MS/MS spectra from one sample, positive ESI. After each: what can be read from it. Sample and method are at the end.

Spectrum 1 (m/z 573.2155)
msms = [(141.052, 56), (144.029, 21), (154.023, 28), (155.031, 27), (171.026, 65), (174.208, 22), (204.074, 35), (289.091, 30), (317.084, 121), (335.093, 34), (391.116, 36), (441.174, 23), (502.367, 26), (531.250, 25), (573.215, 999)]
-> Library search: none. No confident formula. Precursor loses C5H8O4 to 441.174. Observed at 140 s.

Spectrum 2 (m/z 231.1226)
msms = [(55.055, 101, "C4H7+ (loss of C7H12O5)"), (57.034, 61, "C3H5O+ (loss of C8H14O4)"), (69.071, 85, "C5H9+ (loss of C6H10O5)"), (72.081, 76), (83.086, 605, "C6H11+ (loss of C5H8O5)"), (93.070, 29), (95.086, 37), (111.081, 271, "C7H11O+ (loss of C4H8O4)"), (121.065, 25), (129.091, 54, "C7H13O2+ (loss of C4H6O3)"), (139.075, 61, "C8H11O2+ (loss of C3H8O3)"), (157.086, 145, "C8H13O3+ (loss of C3H6O2)"), (166.159, 62), (175.097, 384, "C8H15O4+ (loss of C3H4O)"), (184.170, 999), (185.173, 198), (213.043, 185), (231.122, 196, "C11H19O5+ (precursor)")]
-> Composition C11H19O5+; not identified further. Observed at 160 s.
Candidates for C11H18O5 [M+H]+, with the chance of each: 8-(oxiran-2-ylmethoxy)-8-oxooctanoic acid, O=C(O)CCCCCCC(=O)OCC1CO1 (0.26); something else (0.74)

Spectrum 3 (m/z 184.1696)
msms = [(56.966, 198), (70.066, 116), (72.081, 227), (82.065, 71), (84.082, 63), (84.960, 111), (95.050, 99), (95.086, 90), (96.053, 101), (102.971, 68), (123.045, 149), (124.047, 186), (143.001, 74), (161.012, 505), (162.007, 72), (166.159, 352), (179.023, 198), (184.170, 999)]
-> Likely formula C11H21NO ([M+H]+, ion C11H22NO+). Observed at 162 s.

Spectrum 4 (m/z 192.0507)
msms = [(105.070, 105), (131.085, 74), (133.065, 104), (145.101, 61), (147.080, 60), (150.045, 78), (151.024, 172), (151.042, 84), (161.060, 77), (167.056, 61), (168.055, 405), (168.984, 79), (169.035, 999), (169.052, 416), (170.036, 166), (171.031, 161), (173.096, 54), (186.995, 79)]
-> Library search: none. No confident formula. Observed at 175 s.

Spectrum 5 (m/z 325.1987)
msms = [(93.071, 38, "C7H9+"), (271.937, 44), (307.188, 60, "C16H28NaO4+ (loss of H2O)"), (319.178, 39), (325.198, 999, "C16H30NaO5+ (precursor)")]
-> Tentatively Gemcabene, CC(C)(CCCCOCCCCC(C)(C)C(=O)O)C(=O)O or a related isomer (C16H30O5, [M+Na]+). Observed at 176 s.
Candidates for C16H30O5 [M+Na]+, with the chance of each: Gemcabene, CC(C)(CCCCOCCCCC(C)(C)C(=O)O)C(=O)O (0.47); something else (0.53)

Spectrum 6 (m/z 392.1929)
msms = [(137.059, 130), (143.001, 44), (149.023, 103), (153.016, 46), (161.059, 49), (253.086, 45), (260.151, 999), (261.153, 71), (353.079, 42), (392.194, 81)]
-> Probably not a sample metabolite as such: magnesium adduct ion, MgC16H33N2O5Cl+. Observed at 182 s.

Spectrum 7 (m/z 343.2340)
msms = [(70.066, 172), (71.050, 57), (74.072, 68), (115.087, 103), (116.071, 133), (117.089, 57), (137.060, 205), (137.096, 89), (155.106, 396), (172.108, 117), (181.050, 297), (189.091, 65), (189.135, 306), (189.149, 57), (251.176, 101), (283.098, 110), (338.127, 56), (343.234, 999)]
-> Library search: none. No confident formula. By mass alone: 172.108 C7H14N3O2+, 137.096 C9H13O+, 116.071 C5H10NO2+, 115.087 C5H11N2O+, 71.050 C4H7O+. Observed at 183 s.

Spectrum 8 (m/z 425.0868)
msms = [(59.972, 38), (127.039, 48, "C6H7O3+"), (130.054, 42), (139.039, 83, "C7H7O3+"), (175.940, 42), (237.759, 47), (252.838, 48), (271.058, 72), (287.055, 999, "C15H11O6+ (loss of C7H6O3)"), (288.059, 63), (299.056, 257, "C16H11O6+ (loss of C6H6O3)"), (299.084, 53), (300.058, 49), (380.089, 55)]
-> Ion formula probably C22H17O9+. Observed at 184 s.

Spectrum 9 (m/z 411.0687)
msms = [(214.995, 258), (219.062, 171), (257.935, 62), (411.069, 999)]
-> Ion formula probably C19H16NaO9+. Observed at 186 s.

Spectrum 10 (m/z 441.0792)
msms = [(162.028, 48, "C7H7NaO3+•"), (203.031, 96, "C9H8NaO4+"), (205.047, 18, "C9H10NaO4+"), (212.008, 15), (216.039, 28), (217.047, 251, "C10H10NaO4+"), (229.011, 67, "C10H6NaO5+"), (230.018, 444, "C10H7NaO5+•"), (231.026, 145, "C10H8NaO5+"), (233.043, 27, "C10H10NaO5+"), (234.050, 120, "C10H11NaO5+•"), (235.057, 32, "C10H12NaO5+"), (248.030, 28), (289.034, 17), (411.068, 174, "C19H16NaO9+ (loss of CH2O)"), (412.071, 17), (423.067, 24), (441.079, 999, "C20H18NaO10+ (precursor)")]
-> Ion formula probably C20H18NaO10+. Observed at 191 s.

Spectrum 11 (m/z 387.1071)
msms = [(130.042, 188, "C9H6O+•"), (131.049, 640, "C9H7O+"), (137.060, 214, "C8H9O2+"), (147.044, 290, "C9H7O2+"), (149.023, 171, "C8H5O3+"), (149.059, 188, "C9H9O2+"), (150.068, 249, "C9H10O2+•"), (161.060, 323, "C10H9O2+"), (162.067, 999, "C10H10O2+•"), (163.039, 248, "C9H7O3+"), (179.034, 189, "C9H7O4+"), (193.050, 349, "C10H9O4+ (loss of C10H10O4)"), (207.029, 767, "C10H7O5+ (loss of C10H12O3)"), (209.045, 463, "C10H9O5+ (loss of C10H10O3)"), (233.044, 160, "C12H9O5+ (loss of C8H10O3)"), (263.055, 283), (337.071, 606, "C19H13O6+ (loss of CH6O2)"), (387.108, 987, "C20H19O8+ (precursor)")]
-> Tentatively Cleomiscosin B, COc1cc(C2Oc3c(c(OC)cc4ccc(=O)oc34)OC2CO)ccc1O or a related isomer (C20H18O8, [M+H]+). Class: Coumarinolignans. Observed at 193 s.
Candidates for C20H18O8 [M+H]+, with the chance of each: Cleomiscosin B, COc1cc(C2Oc3c(c(OC)cc4ccc(=O)oc34)OC2CO)ccc1O (0.36); Cleomiscosin A, COc1cc(C2Oc3c(OC)cc4ccc(=O)oc4c3OC2CO)ccc1O (0.23); COc1ccc(C2Oc3c(OC)cc4ccc(=O)oc4c3OC2CO)cc1O (0.06); something else (0.35)

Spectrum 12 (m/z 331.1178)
msms = [(123.044, 999, "C7H7O2+"), (131.049, 71, "C9H7O+"), (135.044, 31), (137.060, 94, "C8H9O2+ (loss of C10H10O4)"), (149.060, 186, "C9H9O2+ (loss of C9H10O4)"), (163.075, 61, "C10H11O2+ (loss of C8H8O4)"), (165.055, 31), (181.086, 64, "C10H13O3+ (loss of C8H6O3)"), (191.071, 66, "C11H11O3+ (loss of C7H8O3)"), (209.080, 127), (211.075, 32), (249.091, 40, "C17H13O2+ (loss of CH6O4)"), (267.175, 39), (277.085, 99), (285.185, 56), (295.096, 38), (313.107, 60, "C18H17O5+ (loss of H2O)"), (331.117, 163, "C18H19O6+ (precursor)")]
-> Tentatively 3,4-bis[(3,4-dihydroxyphenyl)methyl]oxolan-2-one, O=C1OCC(Cc2ccc(O)c(O)c2)C1Cc1ccc(O)c(O)c1 (C18H18O6, [M+H]+). Class: Furanoid lignans. Observed at 198 s.
Candidates for C18H18O6 [M+H]+, with the chance of each: 3,4-bis[(3,4-dihydroxyphenyl)methyl]oxolan-2-one, O=C1OCC(Cc2ccc(O)c(O)c2)C1Cc1ccc(O)c(O)c1 (0.53); 4,4-bis[(3,4-dihydroxyphenyl)methyl]oxolan-2-one, O=C1CC(Cc2ccc(O)c(O)c2)(Cc2ccc(O)c(O)c2)CO1 (0.06); something else (0.41)

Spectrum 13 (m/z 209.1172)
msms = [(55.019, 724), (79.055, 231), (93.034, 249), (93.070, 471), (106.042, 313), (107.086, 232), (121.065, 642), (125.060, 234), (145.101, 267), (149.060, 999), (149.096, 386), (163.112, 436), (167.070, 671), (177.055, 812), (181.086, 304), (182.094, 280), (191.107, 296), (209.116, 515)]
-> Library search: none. No confident formula. Precursor loses C2H4 to 181.086, C3H6 to 167.070, CH2O2 to 163.112, C2H4O2 to 149.096. By mass alone: 163.112 C11H15O+, 149.096 C10H13O+, 145.101 C11H13+, 125.060 C7H9O2+, 121.065 C8H9O+, 107.086 C8H11+, 93.070 C7H9+, 93.034 C6H5O+, 79.055 C6H7+. Observed at 201 s.

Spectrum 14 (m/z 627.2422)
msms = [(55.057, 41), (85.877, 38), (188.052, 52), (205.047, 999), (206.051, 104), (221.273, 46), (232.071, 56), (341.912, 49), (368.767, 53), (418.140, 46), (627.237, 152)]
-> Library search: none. Formula candidates: C32H36N4NaO8+, score 0.09. Observed at 202 s.

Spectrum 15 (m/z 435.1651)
msms = [(107.050, 220, "C7H7O+"), (151.075, 138, "C9H11O2+"), (157.065, 159, "C11H9O+"), (161.059, 199, "C10H9O2+"), (163.076, 120, "C10H11O2+"), (167.070, 882, "C9H11O3+"), (181.050, 430, "C9H9O4+"), (181.086, 553, "C10H13O3+"), (189.091, 407, "C12H13O2+"), (201.055, 118, "C12H9O3+"), (205.086, 133, "C12H13O3+"), (221.080, 231), (233.081, 999, "C13H13O4+"), (285.112, 168, "C17H17O4+ (loss of C5H10O5)"), (317.139, 143, "C18H21O5+ (loss of C4H6O4)"), (360.157, 281, "C20H24O6+•"), (361.165, 203, "C20H25O6+ (loss of C2H2O3)"), (417.154, 507, "C22H25O8+ (loss of H2O)")]
-> Tentatively Ciwujiatone, COc1cc(C(=O)C2COC(c3cc(OC)c(O)c(OC)c3)C2CO)cc(OC)c1O or a related isomer (C22H26O9, [M+H]+). Class: Furanoid lignans. Observed at 205 s.
Candidates for C22H26O9 [M+H]+, with the chance of each: Ciwujiatone, COc1cc(C(=O)C2COC(c3cc(OC)c(O)c(OC)c3)C2CO)cc(OC)c1O (0.45); COc1cc(C2OCC3C2COC3(O)c2cc(OC)c(O)c(OC)c2)cc(OC)c1O (in silico) (0.03); something else (0.52)

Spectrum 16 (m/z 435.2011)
msms = [(107.049, 204, "C7H7O+"), (151.075, 116, "C9H11O2+"), (157.064, 179, "C11H9O+"), (161.060, 221, "C10H9O2+"), (167.070, 999, "C9H11O3+"), (173.060, 113, "C11H9O2+"), (181.050, 638, "C9H9O4+"), (181.086, 665, "C10H13O3+"), (189.091, 540, "C12H13O2+"), (221.081, 205, "C12H13O4+"), (233.081, 925, "C13H13O4+"), (263.091, 137, "C14H15O5+ (loss of C9H16O3)"), (285.111, 177), (317.138, 162), (343.154, 137, "C20H23O5+ (loss of C3H8O3)"), (360.156, 282), (361.164, 274), (417.154, 492)]
-> Likely formula C23H30O8 ([M+H]+, ion C23H31O8+). Observed at 205 s.

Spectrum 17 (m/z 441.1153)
msms = [(229.011, 91, "C10H6NaO5+"), (244.034, 861, "C11H9NaO5+•"), (245.041, 107), (262.044, 30), (393.094, 34), (441.115, 999, "C21H22NaO9+ (precursor)")]
-> Ion formula probably C21H22NaO9+. This scan alone may not settle the call. Observed at 207 s.

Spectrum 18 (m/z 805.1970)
msms = [(82.908, 41), (146.036, 58), (147.044, 226, "C9H7O2+"), (163.039, 60, "C9H7O3+"), (177.054, 84, "C10H9O3+"), (178.063, 162, "C10H10O3+•"), (179.070, 54, "C10H11O3+"), (207.029, 197, "C10H7O5+"), (209.045, 268, "C10H9O5+"), (282.851, 50), (395.122, 45), (403.103, 999, "C20H19O9+"), (404.106, 110), (528.786, 45), (615.327, 49)]
-> Ion formula probably C40H37O18+. Observed at 211 s.

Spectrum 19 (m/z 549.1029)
msms = [(130.041, 152, "C9H6O+•"), (131.049, 993, "C9H7O+"), (137.060, 270, "C8H9O2+"), (147.044, 147, "C9H7O2+"), (149.060, 135, "C9H9O2+"), (150.068, 464, "C9H10O2+•"), (161.060, 116, "C10H9O2+"), (162.067, 999, "C10H10O2+•"), (163.075, 331, "C10H11O2+"), (180.078, 135, "C10H12O3+•"), (297.038, 184), (299.019, 171), (325.035, 547, "C17H9O7+"), (341.028, 198), (369.024, 514), (370.029, 111), (371.040, 137, "C18H11O9+ (loss of C10H10O3)"), (549.102, 352, "C28H21O12+ (precursor)")]
-> Ion formula probably C28H21O12+. Observed at 212 s.

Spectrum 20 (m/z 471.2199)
msms = [(60.961, 16), (97.869, 20), (294.201, 21), (335.095, 576, "C11H20NaO10+ (loss of C10H16)"), (471.220, 999, "C21H36NaO10+ (precursor)")]
-> Ion formula probably C21H36NaO10+. Observed at 215 s.
Candidates for C21H36O10 [M+Na]+, with the chance of each: Linalyl beta-vicianoside, C=CC(C)(CCC=C(C)C)OC1OC(COC2OCC(O)C(O)C2O)C(O)C(O)C1O (0.04); CC(C)=CCCC(C)=CCOC1OC(COC2OC(CO)C(O)C2O)C(O)C(O)C1O (0.04); CC1=CCC(C(C)(C)OC2OC(COC3OCC(O)(CO)C3O)C(O)C(O)C2O)CC1 (0.03); CC1=CCC(C(C)(C)OC2OC(COC3OCC(O)C(O)C3O)C(O)C(O)C2O)CC1 (0.03); something else (0.86)

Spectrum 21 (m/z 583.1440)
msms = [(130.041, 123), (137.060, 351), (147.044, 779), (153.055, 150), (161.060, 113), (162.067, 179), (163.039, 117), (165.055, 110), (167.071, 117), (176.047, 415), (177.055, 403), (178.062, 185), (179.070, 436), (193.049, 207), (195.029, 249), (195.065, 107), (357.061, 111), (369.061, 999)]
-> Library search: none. No confident formula. By mass alone: 167.071 C9H11O3+, 153.055 C8H9O3+. Observed at 219 s.

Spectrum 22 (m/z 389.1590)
msms = [(119.049, 117, "C8H7O+"), (132.057, 114, "C9H8O+•"), (133.065, 159, "C9H9O+"), (137.059, 128, "C8H9O2+"), (147.044, 83, "C9H7O2+"), (151.075, 286, "C9H11O2+"), (153.055, 94, "C8H9O3+"), (160.052, 96), (161.060, 522, "C10H9O2+"), (167.070, 128, "C9H11O3+"), (179.070, 999, "C10H11O3+"), (181.049, 108, "C9H9O4+"), (191.071, 174, "C11H11O3+ (loss of C10H14O4)"), (192.078, 431, "C11H12O3+•"), (197.080, 191), (357.133, 948), (358.137, 121), (389.156, 161, "C21H25O7+ (precursor)")]
-> Likely formula C21H24O7 ([M+H]+, ion C21H25O7+). Observed at 220 s.

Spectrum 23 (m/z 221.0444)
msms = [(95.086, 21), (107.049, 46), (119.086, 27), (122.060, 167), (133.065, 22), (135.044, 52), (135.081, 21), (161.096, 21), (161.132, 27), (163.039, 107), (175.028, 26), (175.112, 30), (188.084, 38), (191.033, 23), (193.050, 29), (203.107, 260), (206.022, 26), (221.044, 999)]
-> Likely formula C11H8O5 ([M+H]+, ion C11H9O5+). Observed at 227 s.

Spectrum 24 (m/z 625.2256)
msms = [(217.048, 43, "C10H10NaO4+"), (219.063, 389, "C10H12NaO4+"), (232.071, 999, "C11H13NaO4+•"), (233.074, 68), (429.153, 174, "C21H26NaO8+ (loss of C10H12O4)"), (625.226, 313, "C31H38NaO12+ (precursor)")]
-> Ion formula probably C31H38NaO12+. Observed at 231 s.

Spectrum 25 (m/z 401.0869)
msms = [(55.019, 118, "C3H3O+"), (131.049, 69, "C9H7O+"), (147.044, 66, "C9H7O2+"), (149.060, 95, "C9H9O2+"), (163.039, 216, "C9H7O3+"), (166.062, 77), (167.034, 267, "C8H7O4+"), (167.071, 113, "C9H11O3+"), (177.055, 103, "C10H9O3+"), (190.026, 84), (193.050, 116, "C10H9O4+"), (195.065, 182, "C10H11O4+"), (205.049, 346, "C11H9O4+ (loss of C9H8O5)"), (207.028, 70), (209.044, 100, "C10H9O5+ (loss of C10H8O4)"), (233.044, 999, "C12H9O5+ (loss of C8H8O4)"), (383.149, 85), (401.087, 779, "C20H17O9+ (precursor)")]
-> Likely formula C20H16O9 ([M+H]+, ion C20H17O9+). Observed at 233 s.
Candidates for C20H16O9 [M+H]+, with the chance of each: Theaflagallin, O=c1cc(C2Oc3cc(O)cc(O)c3CC2O)cc2cc(O)c(O)c(O)c2c1O (0.39); O=c1ccc2c(C3Oc4cc(O)cc(O)c4CC3O)cc(O)c(O)c2c(O)c1O (0.24); something else (0.37)

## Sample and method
Mass spectrometer: Q Exactive
Sample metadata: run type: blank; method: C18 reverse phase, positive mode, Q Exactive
Project: ONR Primary - Stool and Plasma
Repository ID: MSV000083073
